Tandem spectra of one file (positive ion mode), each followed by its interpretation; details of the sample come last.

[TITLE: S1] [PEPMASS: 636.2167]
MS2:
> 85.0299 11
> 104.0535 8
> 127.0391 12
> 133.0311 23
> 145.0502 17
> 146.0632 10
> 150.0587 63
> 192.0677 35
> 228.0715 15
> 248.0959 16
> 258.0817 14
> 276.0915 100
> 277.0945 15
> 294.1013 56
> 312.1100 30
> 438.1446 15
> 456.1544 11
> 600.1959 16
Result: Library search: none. No formula scored well. Neutral losses: 2 H2O to 600.1959, C6H12O6 to 456.1544, C12H20O10 to 312.1100. By mass alone: 85.0299 C4H5O2+. Elutes at 0.5 min.

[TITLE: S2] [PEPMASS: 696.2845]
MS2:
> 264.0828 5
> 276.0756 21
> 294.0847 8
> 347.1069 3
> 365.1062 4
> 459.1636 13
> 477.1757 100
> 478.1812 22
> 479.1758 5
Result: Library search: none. Formula candidates: C40H42NO10+ 0.14; C33H46NO15+ 0.09. Elutes at 0.7 min.

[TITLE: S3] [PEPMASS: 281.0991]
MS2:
> 61.0126 29 [C2H5S+]
> 84.0456 4 [C4H6NO+]
> 102.0559 4 [C4H8NO2+]
> 104.0533 100 [C4H10NS+]
> 105.0542 4
> 106.0484 4
> 111.0550 12 [C5H7N2O+]
> 130.0499 7 [C5H8NO3+]
> 133.0319 41 [C5H9O2S+]
> 139.0865 24 [C7H11N2O+]
> 142.0686 10 [C7H12NS+]
> 150.0587 41 [C5H12NO2S+]
> 157.0617 11 [C6H9N2O3+]
> 159.0590 16 [C6H11N2OS+]
> 168.0665 4
> 187.0903 8 [C8H15N2OS+]
> 216.0722 3
> 233.0956 16 [C9H17N2O3S+]
Result: Likely H-met-met-oh, CSCCC(N)C(=O)NC(CCSC)C(=O)O or a close isomer (C10H20N2O3S2, [M+H]+). Likely class: Carboxylic acids and derivatives. Elutes at 2.6 min.
Ranked candidates for C10H20N2O3S2 [M+H]+: H-met-met-oh, CSCCC(N)C(=O)NC(CCSC)C(=O)O, p=77%; none of these, p=23%

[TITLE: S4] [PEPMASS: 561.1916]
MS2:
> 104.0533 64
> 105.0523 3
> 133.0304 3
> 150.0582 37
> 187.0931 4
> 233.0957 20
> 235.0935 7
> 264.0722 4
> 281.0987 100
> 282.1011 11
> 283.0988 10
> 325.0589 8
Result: Possibly a dimer of the ion at 281.0987. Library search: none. Formula candidates: C27H33N2O9S+ 0.15. Elutes at 2.6 min.

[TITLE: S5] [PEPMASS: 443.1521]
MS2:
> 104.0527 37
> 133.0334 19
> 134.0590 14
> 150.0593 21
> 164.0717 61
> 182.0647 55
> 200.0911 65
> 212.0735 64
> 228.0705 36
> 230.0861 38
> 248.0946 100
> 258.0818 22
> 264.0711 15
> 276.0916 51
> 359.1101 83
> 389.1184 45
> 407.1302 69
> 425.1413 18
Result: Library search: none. No formula scored well. Neutral losses: H2O to 425.1413, 2 H2O to 407.1302, 3 H2O to 389.1184. Elutes at 2.8 min.

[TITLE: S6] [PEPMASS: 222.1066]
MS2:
> 134.0602 6
> 146.0710 14 [C8H8N3+]
> 147.0802 32
> 148.0815 5
> 160.0798 9
> 161.0831 9
> 174.1029 100 [C10H12N3+]
> 175.1062 7
> 176.1074 28
> 222.1055 7 [precursor]
Result: Ion formula probably C11H16N3S+. Elutes at 3.0 min.

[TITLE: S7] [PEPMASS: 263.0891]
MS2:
> 84.0440 13 [C4H6NO+]
> 111.0555 44 [C5H7N2O+]
> 139.0502 77 [C6H7N2O2+]
> 139.0865 59 [C7H11N2O+]
> 140.0543 6
> 140.0894 3
> 149.0703 3
> 159.0616 16
> 160.0591 4
> 167.0819 100 [C8H11N2O2+]
> 172.0801 3
> 187.0888 12 [C8H15N2OS+]
> 215.0585 5
> 215.0846 44 [C9H15N2O2S+]
> 216.0914 6
Result: [M+H]+ of C10H18N2O2S2; a weak lead is 3,6-bis(2-methylsulfanylethyl)piperazine-2,5-dione, CSCCC1NC(=O)C(CCSC)NC1=O or something close to it. Likely class: Carboxylic acids and derivatives. Elutes at 3.1 min.
Ranked candidates for C10H18N2O2S2 [M+H]+: 3,6-bis(2-methylsulfanylethyl)piperazine-2,5-dione, CSCCC1NC(=O)C(CCSC)NC1=O, p=65%; none of these, p=35%

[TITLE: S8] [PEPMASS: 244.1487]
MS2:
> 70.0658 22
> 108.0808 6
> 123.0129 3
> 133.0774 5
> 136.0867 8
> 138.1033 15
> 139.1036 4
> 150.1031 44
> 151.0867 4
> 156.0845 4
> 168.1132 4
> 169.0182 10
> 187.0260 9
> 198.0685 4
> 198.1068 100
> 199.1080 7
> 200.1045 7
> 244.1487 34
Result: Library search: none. Formula candidates: C11H22N3OS+ 0.24. Neutral losses: C2H6O to 198.1068. By mass alone: 70.0658 C4H8N+. Elutes at 3.6 min.

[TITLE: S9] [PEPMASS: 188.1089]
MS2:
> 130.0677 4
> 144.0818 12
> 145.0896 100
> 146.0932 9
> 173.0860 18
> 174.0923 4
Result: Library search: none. Formula candidates: C12H14NO+ 0.67. If right, neutral C12H13NO, [M+H]+. By mass alone: 144.0818 C10H10N+. Elutes at 3.9 min.

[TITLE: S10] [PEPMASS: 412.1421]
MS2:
> 104.0537 78 [C4H10NS+]
> 105.0552 6
> 106.0493 4
> 133.0315 6 [C5H9O2S+]
> 135.0301 4
> 139.0872 16 [C7H11N2O+]
> 142.0692 58 [C7H12NS+]
> 150.0595 28 [C5H12NO2S+]
> 170.0624 4
> 187.0909 100 [C8H15N2OS+]
> 188.0922 7
> 190.0734 30 [C8H16NS2+]
> 233.0954 9 [C9H17N2O3S+]
> 235.0957 64 [C9H19N2OS2+]
> 236.0949 5 [C9H18NO4S+]
> 237.0944 4 [C13H17O2S+]
> 263.0911 5 [C10H19N2O2S2+]
> 281.1003 22 [C10H21N2O3S2+]
Result: Likely Met-Met-Met, CSCCC(N)C(=O)NC(CCSC)C(=O)NC(CCSC)C(=O)O or a close isomer (C15H29N3O4S3, [M+H]+). Elutes at 3.9 min.
Ranked candidates for C15H29N3O4S3 [M+H]+: Met-Met-Met, CSCCC(N)C(=O)NC(CCSC)C(=O)NC(CCSC)C(=O)O, p=77%; none of these, p=23%

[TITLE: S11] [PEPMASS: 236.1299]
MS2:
> 136.0790 27
> 145.0884 19
> 150.0930 14 [C9H12NO+]
> 162.0902 21
> 164.1077 53 [C10H14NO+]
> 172.0779 61 [C11H10NO+]
> 173.0844 67
> 174.0862 13
> 175.0997 18
> 176.1080 18 [C11H14NO+]
> 186.0919 34 [C12H12NO+]
> 188.1096 21 [C12H14NO+]
> 189.0797 31
> 190.0900 21
> 201.1164 100
> 202.1185 17
> 204.1026 100 [C12H14NO2+]
> 205.1049 18
Result: Likely formula C13H17NO3 ([M+H]+, ion C13H18NO3+). Elutes at 4.0 min.

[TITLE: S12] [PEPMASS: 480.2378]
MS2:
> 128.1078 100 [C7H14NO+]
> 129.1086 4
> 130.0671 5 [C9H8N+]
> 132.0824 4 [C9H10N+]
> 159.0940 9 [C10H11N2+]
> 164.1084 4 [C10H14NO+]
> 188.0725 45 [C11H10NO2+]
> 189.0738 6
> 205.0991 39 [C11H13N2O2+]
> 206.1036 5
> 230.1403 23 [C11H20NO4+]
> 231.1442 5
> 248.1518 6 [C11H22NO5+]
> 314.1846 4
> 318.1864 15 [C22H24NO+]
> 360.1922 29 [C19H26N3O4+]
> 361.1989 4
> 396.1967 10 [C22H26N3O4+]
Result: Likely formula C23H33N3O8 ([M+H]+, ion C23H34N3O8+). Elutes at 4.1 min.

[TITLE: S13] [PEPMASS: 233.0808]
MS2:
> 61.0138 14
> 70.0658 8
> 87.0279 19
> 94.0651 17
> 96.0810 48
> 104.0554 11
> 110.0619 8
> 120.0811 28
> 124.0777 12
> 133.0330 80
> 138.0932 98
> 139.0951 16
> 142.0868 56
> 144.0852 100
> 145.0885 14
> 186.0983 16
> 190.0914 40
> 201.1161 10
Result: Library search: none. No formula scored well. By mass alone: 124.0777 C7H10NO+, 70.0658 C4H8N+. Elutes at 4.2 min.

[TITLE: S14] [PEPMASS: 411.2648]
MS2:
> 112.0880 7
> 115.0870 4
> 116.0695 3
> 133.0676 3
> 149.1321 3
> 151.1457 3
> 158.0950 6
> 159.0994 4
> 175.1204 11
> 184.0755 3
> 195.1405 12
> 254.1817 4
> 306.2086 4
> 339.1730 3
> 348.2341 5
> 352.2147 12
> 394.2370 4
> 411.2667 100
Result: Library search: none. No formula scored well. Neutral losses: NH3 to 394.2370. By mass alone: 116.0695 C5H10NO2+, 115.0870 C5H11N2O+. Elutes at 4.4 min.

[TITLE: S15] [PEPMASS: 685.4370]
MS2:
> 86.0984 38 [C5H12N+]
> 120.0828 88 [C8H10N+]
> 136.0778 27 [C8H10NO+]
> 182.0840 36
> 183.1525 23
> 199.1839 22
> 293.1655 21 [C19H21N2O+]
> 295.1701 50
> 307.1666 26
> 371.1953 100
> 371.6958 39
> 403.1825 37
> 406.7135 99
> 407.2154 29 [C21H31N2O6+]
> 441.3146 21
> 480.2499 52
> 536.7933 20
> 613.3224 56
Result: Ion formula probably C36H57N6O7+. A better scan would help confirm this. Elutes at 4.7 min.
Ranked candidates for C36H56N6O7 [M+H]+: CCC(C)C(NC(=O)C(NC(=O)C1CCCN1C(=O)C(Cc1ccccc1)NC(=O)C1CCCN1)C(C)CC)C(=O)NC(C(=O)O)C(C)C, p=10%; none of these, p=90%

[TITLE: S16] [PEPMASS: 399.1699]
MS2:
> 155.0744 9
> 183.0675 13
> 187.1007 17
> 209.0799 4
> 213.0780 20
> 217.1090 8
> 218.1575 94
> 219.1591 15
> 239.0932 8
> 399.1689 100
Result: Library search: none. Formula candidates: C18H28N2O6P+ 0.13. Elutes at 4.9 min.

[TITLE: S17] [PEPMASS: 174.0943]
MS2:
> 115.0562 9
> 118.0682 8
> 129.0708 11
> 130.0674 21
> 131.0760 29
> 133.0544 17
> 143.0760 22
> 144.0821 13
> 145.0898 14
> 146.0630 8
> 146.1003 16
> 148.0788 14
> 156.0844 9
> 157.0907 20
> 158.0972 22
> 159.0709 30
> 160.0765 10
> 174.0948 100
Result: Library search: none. No formula scored well. Neutral losses: H2O to 156.0844, CO to 146.1003, C2H4 to 146.0630. Elutes at 4.9 min.

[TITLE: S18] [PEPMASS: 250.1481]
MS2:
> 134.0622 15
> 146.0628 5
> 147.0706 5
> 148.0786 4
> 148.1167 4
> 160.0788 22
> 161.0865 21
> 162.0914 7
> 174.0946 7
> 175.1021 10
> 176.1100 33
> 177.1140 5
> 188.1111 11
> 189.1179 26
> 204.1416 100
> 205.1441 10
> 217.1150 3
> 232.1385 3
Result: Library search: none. Formula candidates: C11H24NO3S+ 0.83. If right, neutral C11H23NO3S, [M+H]+. Under C11H24NO3S+: assigned ions: 204.1416 C10H22NOS+, 188.1111 C9H18NOS+, 176.1100 C8H18NOS+, 174.0946 C8H16NOS+, 160.0788 C7H14NOS+, 148.1167 C7H18NS+, 146.0628 C6H12NOS+. Neutral losses: CH2O2 to 204.1416. Elutes at 4.9 min.

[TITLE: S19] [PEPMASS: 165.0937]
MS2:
> 79.0562 4 [C6H7+]
> 81.0355 10 [C5H5O+]
> 103.0559 15 [C8H7+]
> 104.0611 4
> 105.0463 10
> 105.0718 19 [C8H9+]
> 109.0305 100 [C6H5O2+]
> 110.0329 6
> 115.0560 4 [C9H7+]
> 124.0532 67
> 125.0573 10
> 131.0513 6 [C9H7O+]
> 133.0687 4
> 135.0476 4
> 137.0610 11 [C8H9O2+]
Result: Likely formula C10H12O2 ([M+H]+, ion C10H13O2+). Elutes at 5.2 min.

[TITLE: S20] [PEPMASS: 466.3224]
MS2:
> 105.0714 10 [C8H9+]
> 158.0847 22
> 171.1194 8 [C13H15+]
> 185.1362 9
> 209.1343 15 [C16H17+]
> 211.1481 13 [C16H19+]
> 213.1671 20
> 225.1646 8 [C17H21+]
> 227.1473 22
> 227.1815 13 [C17H23+]
> 228.1515 11
> 241.1599 10 [C17H21O+]
> 319.2458 51
> 337.2578 68
> 338.2584 22
> 412.2898 100 [C26H38NO3+]
> 413.2948 34
> 430.3001 12 [C26H40NO4+]
Result: [M+H]+ of C26H43NO6, probably glycocholic acid, CC(CCC(=O)NCC(=O)O)C1CCC2C3C(O)CC4CC(O)CCC4(C)C3CC(O)C12C. Likely class: Steroids and steroid derivatives. Elutes at 5.3 min.
Ranked candidates for C26H43NO6 [M+H]+: glycocholic acid, CC(CCC(=O)NCC(=O)O)C1CCC2C3C(O)CC4CC(O)CCC4(C)C3CC(O)C12C, p=87%; none of these, p=13%

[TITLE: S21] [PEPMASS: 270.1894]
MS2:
> 109.0658 6 [C7H9O+]
> 135.1169 5 [C10H15+]
> 146.0968 15 [C10H12N+]
> 149.1207 14
> 161.1226 7
> 162.1305 6
> 176.1457 100 [C12H18N+]
Result: Ion formula probably C18H24NO+. Elutes at 5.3 min.

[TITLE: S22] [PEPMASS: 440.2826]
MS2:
> 86.0976 4
> 104.1083 18 [C5H14NO+]
> 125.0019 9 [C2H6O4P+]
> 184.0763 100 [C12H10NO+]
> 231.1018 43
> 232.1034 4
> 249.1154 3
> 257.2147 5
> 258.1100 4
> 422.2693 4 [C20H41NO6P+]
> 440.2807 11 [precursor]
Result: Likely the lipid LPC 12:0 (C20H42NO7P, [M+H]+). A better scan would help confirm this. Elutes at 5.8 min.

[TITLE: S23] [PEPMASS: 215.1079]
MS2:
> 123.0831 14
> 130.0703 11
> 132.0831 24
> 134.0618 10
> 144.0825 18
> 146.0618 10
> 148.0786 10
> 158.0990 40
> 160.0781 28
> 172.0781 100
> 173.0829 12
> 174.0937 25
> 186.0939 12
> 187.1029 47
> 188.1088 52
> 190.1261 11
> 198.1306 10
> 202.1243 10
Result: Ion formula probably C14H15O2+. Possibly formed in the source. Much of the strong signal is not assigned to this ion. Elutes at 5.9 min.

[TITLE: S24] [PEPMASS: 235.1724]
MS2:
> 79.0575 5
> 95.0869 10 [C7H11+]
> 105.0723 9
> 107.0865 10 [C8H11+]
> 109.0667 10 [C7H9O+]
> 109.1030 32 [C8H13+]
> 123.1174 5 [C9H15+]
> 125.0999 23
> 133.1061 5
> 137.0980 100 [C9H13O+]
> 138.0999 6
> 151.1138 30 [C10H15O+]
> 173.0907 5
> 179.1131 6
> 190.0898 6
Result: Likely formula C15H22O2 ([M+H]+, ion C15H23O2+). Elutes at 5.9 min.
Ranked candidates for C15H22O2 [M+H]+: CC(C)=CC(=O)CC(C)C1CCC(C)=CC1=O, p=29%; none of these, p=71%

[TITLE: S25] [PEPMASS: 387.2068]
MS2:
> 101.0617 7 [C5H9O2+]
> 111.0455 27 [C6H7O2+]
> 129.0559 7 [C6H9O3+]
> 155.0725 55 [C8H11O3+]
> 156.0757 4
> 173.0833 100 [C8H13O4+]
> 174.0878 7
> 241.1470 5 [C13H21O4+]
> 259.1579 16 [C13H23O5+]
> 387.2061 20 [precursor]
Result: [M+H]+ of C19H30O8; best candidate, uncertain: CC1(C)COC(=O)CCCCC(=O)OCCOC(=O)CCCCC(=O)OC1. Likely class: Carboxylic acids and derivatives. Elutes at 6.1 min.
Ranked candidates for C19H30O8 [M+H]+: CC1(C)COC(=O)CCCCC(=O)OCCOC(=O)CCCCC(=O)OC1, p=67%; none of these, p=33%

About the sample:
Source given for the study: food metagenome
Mass spectrometer: maXis
Study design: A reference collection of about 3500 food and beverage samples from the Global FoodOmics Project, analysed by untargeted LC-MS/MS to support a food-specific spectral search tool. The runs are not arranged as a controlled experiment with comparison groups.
Material: food and beverage
Extract: ethanol
Method: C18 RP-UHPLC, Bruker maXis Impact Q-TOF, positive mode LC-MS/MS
Title: Global Foodomics dataset 3500
Tags: food
MassIVE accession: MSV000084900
